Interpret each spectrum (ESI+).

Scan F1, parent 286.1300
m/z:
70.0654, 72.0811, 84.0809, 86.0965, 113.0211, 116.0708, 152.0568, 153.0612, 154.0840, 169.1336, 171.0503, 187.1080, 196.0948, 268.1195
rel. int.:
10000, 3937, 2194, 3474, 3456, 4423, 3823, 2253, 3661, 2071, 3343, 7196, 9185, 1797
Losses from the precursor: H2O to 268.1195. Fragments with one fitting formula: 116.0708 C5H10NO2+, 86.0965 C5H12N+, 84.0809 C5H10N+, 72.0811 C4H10N+, 70.0654 C4H8N+. Commonly read as 86.0965 (leucine or isoleucine immonium), 84.0809 (lysine or pipecolate immonium), 70.0654 (proline immonium), though other structures fit. No confident formula. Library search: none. Retention time: 0.5 min.

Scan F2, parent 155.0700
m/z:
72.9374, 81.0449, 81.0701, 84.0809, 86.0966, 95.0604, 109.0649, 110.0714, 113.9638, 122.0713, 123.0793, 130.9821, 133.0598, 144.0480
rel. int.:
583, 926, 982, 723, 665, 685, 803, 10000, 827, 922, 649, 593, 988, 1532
Best ion formula, uncertain: C8H11O3+. This ion alone may not settle the call. Retention time: 0.6 min.

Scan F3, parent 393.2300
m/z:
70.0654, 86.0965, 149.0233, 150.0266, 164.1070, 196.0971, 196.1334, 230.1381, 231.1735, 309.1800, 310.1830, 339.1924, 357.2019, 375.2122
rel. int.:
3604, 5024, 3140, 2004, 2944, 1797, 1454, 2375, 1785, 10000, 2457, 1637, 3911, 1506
Fragments with one fitting formula: 86.0965 C5H12N+, 70.0654 C4H8N+. Commonly read as 86.0965 (leucine or isoleucine immonium), 70.0654 (proline immonium), though other structures fit. No confident formula. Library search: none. Retention time: 0.8 min.

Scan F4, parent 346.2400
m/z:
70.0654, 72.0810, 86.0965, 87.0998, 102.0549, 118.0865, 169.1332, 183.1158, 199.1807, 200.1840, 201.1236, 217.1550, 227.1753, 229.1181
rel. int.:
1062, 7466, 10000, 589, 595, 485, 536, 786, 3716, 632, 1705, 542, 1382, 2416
Fragments with one fitting formula: 102.0549 C4H8NO2+, 86.0965 C5H12N+, 72.0810 C4H10N+, 70.0654 C4H8N+. Commonly read as 86.0965 (leucine or isoleucine immonium), though other structures fit. No confident formula. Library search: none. Retention time: 1.4 min.

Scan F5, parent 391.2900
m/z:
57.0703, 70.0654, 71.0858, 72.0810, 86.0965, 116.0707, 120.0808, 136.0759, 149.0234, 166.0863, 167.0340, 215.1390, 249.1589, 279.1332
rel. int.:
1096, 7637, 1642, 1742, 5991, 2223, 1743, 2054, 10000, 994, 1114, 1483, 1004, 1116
Fragments with one fitting formula: 120.0808 C8H10N+, 116.0707 C5H10NO2+, 86.0965 C5H12N+, 72.0810 C4H10N+, 71.0858 C5H11+, 70.0654 C4H8N+, 57.0703 C4H9+. Commonly read as 120.0808 (phenylalanine immonium), 86.0965 (leucine or isoleucine immonium), 70.0654 (proline immonium), though other structures fit. No confident formula. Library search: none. Retention time: 2.0 min.

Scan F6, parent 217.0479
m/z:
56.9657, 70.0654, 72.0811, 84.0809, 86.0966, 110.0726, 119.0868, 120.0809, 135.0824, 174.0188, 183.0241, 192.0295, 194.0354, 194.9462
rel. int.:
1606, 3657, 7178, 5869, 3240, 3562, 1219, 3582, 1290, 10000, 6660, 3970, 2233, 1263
Fragments with one fitting formula: 84.0809 C5H10N+, 72.0811 C4H10N+, 70.0654 C4H8N+. Commonly read as 84.0809 (lysine or pipecolate immonium), 70.0654 (proline immonium), though other structures fit. No confident formula. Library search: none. Retention time: 2.0 min.

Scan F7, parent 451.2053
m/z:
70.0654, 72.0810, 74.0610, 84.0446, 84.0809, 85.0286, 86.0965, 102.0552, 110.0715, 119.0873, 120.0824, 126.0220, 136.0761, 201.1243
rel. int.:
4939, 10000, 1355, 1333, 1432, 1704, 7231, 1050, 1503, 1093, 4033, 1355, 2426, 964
Fragments with one fitting formula: 102.0552 C4H8NO2+, 86.0965 C5H12N+, 85.0286 C4H5O2+, 84.0809 C5H10N+, 84.0446 C4H6NO+, 74.0610 C3H8NO+, 72.0810 C4H10N+, 70.0654 C4H8N+. Commonly read as 86.0965 (leucine or isoleucine immonium), 70.0654 (proline immonium), though other structures fit. No confident formula. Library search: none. Retention time: 2.1 min.

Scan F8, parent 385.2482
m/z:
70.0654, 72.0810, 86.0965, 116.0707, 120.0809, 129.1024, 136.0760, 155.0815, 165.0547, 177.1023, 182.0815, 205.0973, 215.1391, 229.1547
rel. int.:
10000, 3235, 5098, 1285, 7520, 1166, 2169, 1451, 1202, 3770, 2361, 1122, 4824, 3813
Fragments with one fitting formula: 120.0809 C8H10N+, 116.0707 C5H10NO2+, 86.0965 C5H12N+, 72.0810 C4H10N+, 70.0654 C4H8N+. Commonly read as 120.0809 (phenylalanine immonium), 86.0965 (leucine or isoleucine immonium), 70.0654 (proline immonium), though other structures fit. Ranked ion formulas (unconfirmed): C23H33N2O3+, score 0.47. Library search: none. Retention time: 2.1 min.

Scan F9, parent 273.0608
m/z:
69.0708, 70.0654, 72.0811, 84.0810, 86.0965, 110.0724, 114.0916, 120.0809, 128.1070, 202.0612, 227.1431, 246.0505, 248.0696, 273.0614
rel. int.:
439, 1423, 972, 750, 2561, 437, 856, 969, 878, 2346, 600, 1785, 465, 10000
Losses from the precursor: HCN to 246.0505. Likely formula C12H8N4O4 ([M+H]+, ion C12H9N4O4+). Retention time: 2.3 min.

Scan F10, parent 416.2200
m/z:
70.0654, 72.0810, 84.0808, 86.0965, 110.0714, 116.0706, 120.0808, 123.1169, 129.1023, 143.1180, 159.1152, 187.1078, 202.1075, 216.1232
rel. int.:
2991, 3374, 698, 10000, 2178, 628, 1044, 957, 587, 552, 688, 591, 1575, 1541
Fragments with one fitting formula: 123.1169 C9H15+, 120.0808 C8H10N+, 116.0706 C5H10NO2+, 86.0965 C5H12N+, 84.0808 C5H10N+, 72.0810 C4H10N+, 70.0654 C4H8N+. Commonly read as 86.0965 (leucine or isoleucine immonium), 70.0654 (proline immonium), though other structures fit. No confident formula. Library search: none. Retention time: 2.3 min.

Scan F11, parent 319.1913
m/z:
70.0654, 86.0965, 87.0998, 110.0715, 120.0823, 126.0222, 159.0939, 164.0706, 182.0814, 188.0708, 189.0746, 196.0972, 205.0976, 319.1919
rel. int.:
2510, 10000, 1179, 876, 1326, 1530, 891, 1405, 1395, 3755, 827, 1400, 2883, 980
Fragments with one fitting formula: 86.0965 C5H12N+, 70.0654 C4H8N+. Commonly read as 86.0965 (leucine or isoleucine immonium), 70.0654 (proline immonium), though other structures fit. No confident formula. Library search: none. Retention time: 2.4 min.

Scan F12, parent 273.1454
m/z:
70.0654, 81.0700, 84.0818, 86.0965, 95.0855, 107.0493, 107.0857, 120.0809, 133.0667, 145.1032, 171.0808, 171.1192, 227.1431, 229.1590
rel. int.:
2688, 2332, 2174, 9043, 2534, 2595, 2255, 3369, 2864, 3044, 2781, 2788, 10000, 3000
Losses from the precursor: C8H13NO5 to 70.0654. Fragments with one fitting formula: 120.0809 C8H10N+, 107.0857 C8H11+, 95.0855 C7H11+, 86.0965 C5H12N+, 84.0818 C5H10N+, 81.0700 C6H9+, 70.0654 C4H8N+. Commonly read as 120.0809 (phenylalanine immonium), 86.0965 (leucine or isoleucine immonium), 84.0818 (lysine or pipecolate immonium), though other structures fit. No confident formula. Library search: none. Retention time: 2.4 min.

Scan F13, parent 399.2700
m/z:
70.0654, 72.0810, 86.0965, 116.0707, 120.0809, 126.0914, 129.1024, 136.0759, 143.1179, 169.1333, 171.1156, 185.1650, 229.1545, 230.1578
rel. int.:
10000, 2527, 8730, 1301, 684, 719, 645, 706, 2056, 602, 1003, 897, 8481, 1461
Fragments with one fitting formula: 120.0809 C8H10N+, 116.0707 C5H10NO2+, 86.0965 C5H12N+, 72.0810 C4H10N+, 70.0654 C4H8N+. Commonly read as 86.0965 (leucine or isoleucine immonium), 70.0654 (proline immonium), though other structures fit. No confident formula. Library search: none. Retention time: 2.5 min.

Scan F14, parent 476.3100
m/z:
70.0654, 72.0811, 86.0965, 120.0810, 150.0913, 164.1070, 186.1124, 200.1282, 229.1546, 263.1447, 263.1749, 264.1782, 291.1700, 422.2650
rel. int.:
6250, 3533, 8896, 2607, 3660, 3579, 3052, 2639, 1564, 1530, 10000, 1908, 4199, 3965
Best ion formula, uncertain: C22H48NNaO6P+. The call may need more than this one scan. Retention time: 2.5 min.

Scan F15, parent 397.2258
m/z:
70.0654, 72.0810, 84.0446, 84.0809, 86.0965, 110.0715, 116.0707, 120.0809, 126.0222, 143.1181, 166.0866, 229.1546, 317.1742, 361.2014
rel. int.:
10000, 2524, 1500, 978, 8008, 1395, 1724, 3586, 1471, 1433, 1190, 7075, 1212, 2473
Fragments with one fitting formula: 120.0809 C8H10N+, 116.0707 C5H10NO2+, 86.0965 C5H12N+, 84.0809 C5H10N+, 84.0446 C4H6NO+, 72.0810 C4H10N+, 70.0654 C4H8N+. Commonly read as 120.0809 (phenylalanine immonium), 86.0965 (leucine or isoleucine immonium), 84.0446 (glutamate or glutamine fragment), though other structures fit. No confident formula. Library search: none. Retention time: 2.5 min.

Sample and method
Organism: Mus musculus
Acquired on: Q Exactive
Study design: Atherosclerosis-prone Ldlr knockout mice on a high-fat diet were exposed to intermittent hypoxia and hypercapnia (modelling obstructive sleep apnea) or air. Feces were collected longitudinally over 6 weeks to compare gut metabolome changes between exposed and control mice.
Medium: high-fat diet
Genotype: Ldlr knockout
Material: feces
Time: age 13 weeks
Method: RPLC positive mode Q Exactive
Treatment: intermittent hypoxia and hypercapnia
Health: obstructive sleep apnea model
Dataset: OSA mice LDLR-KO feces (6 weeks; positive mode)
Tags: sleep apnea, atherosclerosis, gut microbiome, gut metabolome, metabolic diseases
